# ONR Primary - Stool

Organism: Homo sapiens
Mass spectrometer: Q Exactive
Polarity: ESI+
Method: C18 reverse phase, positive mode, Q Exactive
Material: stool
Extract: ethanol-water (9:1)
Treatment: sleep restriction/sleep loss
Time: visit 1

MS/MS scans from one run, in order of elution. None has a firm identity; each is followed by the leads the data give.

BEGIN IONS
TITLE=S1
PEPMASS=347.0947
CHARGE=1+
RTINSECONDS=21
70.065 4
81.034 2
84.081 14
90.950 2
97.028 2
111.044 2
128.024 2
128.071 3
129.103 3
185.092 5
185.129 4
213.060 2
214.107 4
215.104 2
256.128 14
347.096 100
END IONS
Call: Small ions: 128.071 C6H10NO2+, 111.044 C6H7O2+, 84.081 C5H10N+, 81.034 C5H5O+, 70.065 C4H8N+. No formula scored well. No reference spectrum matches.

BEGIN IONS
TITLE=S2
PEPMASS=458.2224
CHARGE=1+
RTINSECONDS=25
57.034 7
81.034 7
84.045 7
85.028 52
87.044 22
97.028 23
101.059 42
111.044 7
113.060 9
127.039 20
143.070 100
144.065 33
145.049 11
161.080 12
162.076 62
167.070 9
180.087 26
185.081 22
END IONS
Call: Best ion formula, uncertain: C18H36NO12+. Confidence 0.81.
Peaks:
  57.034: C3H5O+
  81.034: C5H5O+
  84.045: C4H6NO+
  85.028: C4H5O2+
  87.044: C4H7O2+
  97.028: C5H5O2+
  101.059: C5H9O2+
  111.044: C6H7O2+
  113.060: C6H9O2+
  127.039: C6H7O3+
  143.070: C7H11O3+
  144.065: C6H10NO3+
  145.049: C6H9O4+
  161.080: C7H13O4+
  162.076: C6H12NO4+
  167.070: C9H11O3+
  180.087: C6H14NO5+
  185.081: C9H13O4+

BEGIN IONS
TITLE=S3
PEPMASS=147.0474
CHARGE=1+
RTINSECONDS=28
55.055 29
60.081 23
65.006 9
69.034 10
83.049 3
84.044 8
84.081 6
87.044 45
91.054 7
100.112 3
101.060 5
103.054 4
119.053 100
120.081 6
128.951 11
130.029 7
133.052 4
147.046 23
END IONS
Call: Ion C6H11O2S+, likely [M+H]+ of C6H10O2S; structure open. Confidence 0.81.
Peaks:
  55.055: C4H7+ loss of C2H4O2S
  65.006: CH5OS+ loss of C5H6O
  69.034: C4H5O+ loss of C2H6OS
  87.044: C4H7O2+ loss of C2H4S
  101.060: C5H9O2+ loss of CH2S
  119.053: C5H11OS+ loss of CO
  147.046: precursor

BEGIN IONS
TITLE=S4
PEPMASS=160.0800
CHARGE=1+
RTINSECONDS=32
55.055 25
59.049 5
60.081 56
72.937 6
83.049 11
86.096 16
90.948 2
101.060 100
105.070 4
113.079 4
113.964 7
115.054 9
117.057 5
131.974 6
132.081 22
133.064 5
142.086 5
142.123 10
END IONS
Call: Small ions: 86.096 C5H12N+, 83.049 C5H7O+, 60.081 C3H10N+, 55.055 C4H7+. No formula scored well. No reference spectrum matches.

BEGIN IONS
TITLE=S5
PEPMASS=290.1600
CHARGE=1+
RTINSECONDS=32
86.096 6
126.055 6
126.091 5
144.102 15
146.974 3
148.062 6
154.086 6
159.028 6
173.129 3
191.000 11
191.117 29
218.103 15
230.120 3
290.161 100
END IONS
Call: Mass differences fit C6H10O4 to 144.102. Small ions: 173.129 C8H17N2O2+, 154.086 C8H12NO2+, 148.062 C6H6N5+, 144.102 C7H14NO2+, 126.091 C7H12NO+, 126.055 C6H8NO2+, 86.096 C5H12N+. No formula scored well. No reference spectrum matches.

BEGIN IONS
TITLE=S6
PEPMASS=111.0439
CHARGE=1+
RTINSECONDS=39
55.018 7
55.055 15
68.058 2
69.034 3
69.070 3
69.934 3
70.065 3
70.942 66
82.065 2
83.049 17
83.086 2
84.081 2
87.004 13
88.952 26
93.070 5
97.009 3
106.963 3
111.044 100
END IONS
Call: Ion C6H7O2+, likely [M+H]+ of C6H6O2; structure open.

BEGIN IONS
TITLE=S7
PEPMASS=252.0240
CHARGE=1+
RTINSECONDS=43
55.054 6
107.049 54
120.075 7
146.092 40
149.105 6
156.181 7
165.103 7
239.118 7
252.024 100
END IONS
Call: No formula scored well. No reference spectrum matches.

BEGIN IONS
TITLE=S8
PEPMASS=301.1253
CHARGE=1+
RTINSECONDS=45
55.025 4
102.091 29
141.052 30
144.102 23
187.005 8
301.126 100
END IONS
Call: Small ions: 102.091 C5H12NO+. No formula scored well. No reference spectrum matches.

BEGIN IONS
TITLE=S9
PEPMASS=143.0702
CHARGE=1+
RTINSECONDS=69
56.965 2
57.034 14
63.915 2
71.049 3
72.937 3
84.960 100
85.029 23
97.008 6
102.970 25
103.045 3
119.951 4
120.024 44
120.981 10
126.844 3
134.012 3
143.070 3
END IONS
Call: Ion formula C7H11O3+; adduct and structure open. A better scan would help confirm this. Some main peaks are unassigned, so the spectrum may be mixed.

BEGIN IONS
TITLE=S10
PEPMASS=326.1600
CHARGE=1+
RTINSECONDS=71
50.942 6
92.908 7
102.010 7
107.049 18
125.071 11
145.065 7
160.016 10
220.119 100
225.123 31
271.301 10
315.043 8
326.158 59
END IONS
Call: Best ion formula, uncertain: C16H24NO6+. This ion alone may not settle the call.

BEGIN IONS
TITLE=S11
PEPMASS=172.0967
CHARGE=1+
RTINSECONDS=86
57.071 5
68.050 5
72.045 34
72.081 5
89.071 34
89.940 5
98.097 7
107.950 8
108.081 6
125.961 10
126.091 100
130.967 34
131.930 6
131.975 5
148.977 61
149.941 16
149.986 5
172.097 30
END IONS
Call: Ion formula C8H14NO3+; adduct and structure open. A better scan would help confirm this.

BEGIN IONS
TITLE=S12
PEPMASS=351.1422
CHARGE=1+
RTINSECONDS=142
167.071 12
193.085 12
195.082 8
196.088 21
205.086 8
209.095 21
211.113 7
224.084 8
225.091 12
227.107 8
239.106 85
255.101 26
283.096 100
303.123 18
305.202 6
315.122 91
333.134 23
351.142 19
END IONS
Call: Mass differences fit 2 H2O to 315.122. Formula candidates: C18H23O7+ (score 0.82, explains 85%). The first would be C18H22O7 as [M+H]+. Assuming C18H23O7+: peaks explained: 333.134 C18H21O6+, 315.122 C18H19O5+, 303.123 C17H19O5+, 283.096 C17H15O4+, 255.101 C16H15O3+, 239.106 C16H15O2+, 227.107 C15H15O2+, 225.091 C15H13O2+, 209.095 C15H13O+, 205.086 C12H13O3+, 193.085 C11H13O3+, 167.071 C9H11O3+. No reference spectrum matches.

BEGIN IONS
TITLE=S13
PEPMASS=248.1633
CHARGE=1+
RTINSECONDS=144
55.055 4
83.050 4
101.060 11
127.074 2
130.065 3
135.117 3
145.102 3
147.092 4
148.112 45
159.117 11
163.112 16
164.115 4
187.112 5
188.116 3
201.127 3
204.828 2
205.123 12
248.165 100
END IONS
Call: Small ions: 163.112 C11H15O+, 159.117 C12H15+, 148.112 C10H14N+, 145.102 C11H13+, 135.117 C10H15+, 130.065 C9H8N+, 101.060 C5H9O2+, 83.050 C5H7O+, 55.055 C4H7+. Formula candidates: C15H22NO2+ (score 0.45, explains 77%). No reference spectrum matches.

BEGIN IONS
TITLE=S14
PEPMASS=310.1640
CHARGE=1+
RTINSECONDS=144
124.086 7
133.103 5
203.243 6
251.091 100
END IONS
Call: Best ion formula, uncertain: C16H24NO5+. Class: Cinnamic acids and derivatives. Confidence 0.83.
Peaks:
  251.091: C13H15O5+ loss of C3H9N

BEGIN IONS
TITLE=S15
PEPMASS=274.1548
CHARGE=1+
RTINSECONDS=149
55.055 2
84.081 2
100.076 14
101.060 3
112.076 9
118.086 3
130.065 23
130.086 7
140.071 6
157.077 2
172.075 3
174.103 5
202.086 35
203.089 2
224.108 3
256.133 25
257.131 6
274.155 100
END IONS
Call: Best ion formula, uncertain: C15H20N3O2+. Confidence 0.81.
Peaks:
  55.055: C4H7+
  84.081: C5H10N+
  100.076: C5H10NO+
  101.060: C5H9O2+
  112.076: C6H10NO+
  118.086: C5H12NO2+
  130.065: C9H8N+
  130.086: C6H12NO2+
  140.071: C7H10NO2+
  157.077: C10H9N2+
  172.075: C11H10NO+
  174.103: C10H12N3+
  202.086: C12H12NO2+ loss of C3H8N2
  274.155: precursor

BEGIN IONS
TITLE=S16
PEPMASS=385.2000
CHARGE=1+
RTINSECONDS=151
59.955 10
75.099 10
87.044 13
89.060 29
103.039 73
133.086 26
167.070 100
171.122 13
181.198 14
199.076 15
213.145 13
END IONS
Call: Formula candidates: C23H29O5+ (score 0.72, explains 68%). Assuming C23H29O5+: fragment formulas: 199.076 C13H11O2+, 167.070 C9H11O3+, 103.039 C4H7O3+, 87.044 C4H7O2+. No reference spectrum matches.

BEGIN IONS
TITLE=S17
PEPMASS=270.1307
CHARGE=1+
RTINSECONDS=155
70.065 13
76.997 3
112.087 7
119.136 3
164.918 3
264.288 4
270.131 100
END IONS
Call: Ion formula C11H21NNaO5+; adduct and structure open. This ion alone may not settle the call.

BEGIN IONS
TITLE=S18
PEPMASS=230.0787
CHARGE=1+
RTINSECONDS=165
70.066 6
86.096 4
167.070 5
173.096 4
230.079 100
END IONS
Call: Best ion formula, uncertain: C11H13NNaO3+. Confidence 0.62.
Peaks:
  70.066: C4H8N+
  167.070: C9H11O3+ loss of C2H2NNa
  230.079: precursor

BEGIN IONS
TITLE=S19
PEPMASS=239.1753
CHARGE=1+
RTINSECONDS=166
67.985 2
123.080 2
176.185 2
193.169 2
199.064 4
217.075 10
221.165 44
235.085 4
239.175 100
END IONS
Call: Ion C13H23N2O2+, likely [M+H]+ of C13H22N2O2; structure open. Confidence 0.75.
Structure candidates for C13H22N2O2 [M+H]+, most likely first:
  24% 10-(1H-imidazol-5-yl)decanoic acid, O=C(O)CCCCCCCCCc1cnc[nH]1
  3% 9-(1-methylimidazol-2-yl)nonanoic acid, Cn1ccnc1CCCCCCCCC(=O)O
  73% not listed
Peaks:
  123.080: C8H11O+
  193.169: C12H21N2+ loss of CH2O2
  221.165: C13H21N2O+ loss of H2O
  239.175: precursor

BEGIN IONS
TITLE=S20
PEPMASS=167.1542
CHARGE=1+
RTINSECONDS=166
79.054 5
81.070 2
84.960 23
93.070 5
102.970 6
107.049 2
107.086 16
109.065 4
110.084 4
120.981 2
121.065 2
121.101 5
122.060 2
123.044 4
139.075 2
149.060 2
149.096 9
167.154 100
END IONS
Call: Best ion formula, uncertain: C10H19N2+. The call may need more than this one scan.

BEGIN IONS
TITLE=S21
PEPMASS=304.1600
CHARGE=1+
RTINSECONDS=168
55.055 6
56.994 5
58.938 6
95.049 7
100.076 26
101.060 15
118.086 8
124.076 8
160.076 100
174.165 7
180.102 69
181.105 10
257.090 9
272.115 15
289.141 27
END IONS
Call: Small ions: 101.060 C5H9O2+, 100.076 C5H10NO+, 95.049 C6H7O+. No formula scored well. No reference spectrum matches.

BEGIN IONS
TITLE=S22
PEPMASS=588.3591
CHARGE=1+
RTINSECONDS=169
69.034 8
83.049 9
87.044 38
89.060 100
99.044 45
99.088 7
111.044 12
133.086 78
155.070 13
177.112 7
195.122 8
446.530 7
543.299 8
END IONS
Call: Ion C26H54NO13+, likely [M+NH4]+ of C26H50O13; structure open. Confidence 0.85.
Peaks:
  69.034: C4H5O+
  83.049: C5H7O+
  87.044: C4H7O2+
  89.060: C4H9O2+
  99.044: C5H7O2+
  111.044: C6H7O2+
  133.086: C6H13O3+
  155.070: C8H11O3+
  177.112: C8H17O4+
  195.122: C8H19O5+
  543.299: C24H47O13+ loss of C2H7N

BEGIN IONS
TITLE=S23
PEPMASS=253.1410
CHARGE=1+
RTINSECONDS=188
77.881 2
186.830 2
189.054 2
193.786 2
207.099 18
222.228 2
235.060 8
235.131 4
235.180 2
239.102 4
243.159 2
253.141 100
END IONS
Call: Best ion formula, uncertain: C12H22NaO4+. Confidence 0.81.
Peaks:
  207.099: C10H16NaO3+ loss of C2H6O
  235.131: C12H20NaO3+ loss of H2O
  253.141: precursor

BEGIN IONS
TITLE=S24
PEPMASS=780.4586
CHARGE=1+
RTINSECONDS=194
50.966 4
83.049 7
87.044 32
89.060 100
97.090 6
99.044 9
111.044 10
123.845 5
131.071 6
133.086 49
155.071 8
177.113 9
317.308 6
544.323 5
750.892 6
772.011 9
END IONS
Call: Small ions: 133.086 C6H13O3+, 131.071 C6H11O3+, 111.044 C6H7O2+, 99.044 C5H7O2+, 89.060 C4H9O2+, 87.044 C4H7O2+, 83.049 C5H7O+. No formula scored well. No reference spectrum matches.

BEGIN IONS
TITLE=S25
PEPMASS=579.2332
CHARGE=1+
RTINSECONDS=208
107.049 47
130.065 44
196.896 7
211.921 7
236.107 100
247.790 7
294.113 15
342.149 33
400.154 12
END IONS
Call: Small ions: 130.065 C9H8N+, 107.049 C7H7O+. Formula candidates: C31H35N2O9+ (score 0.24, explains 82%). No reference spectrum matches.
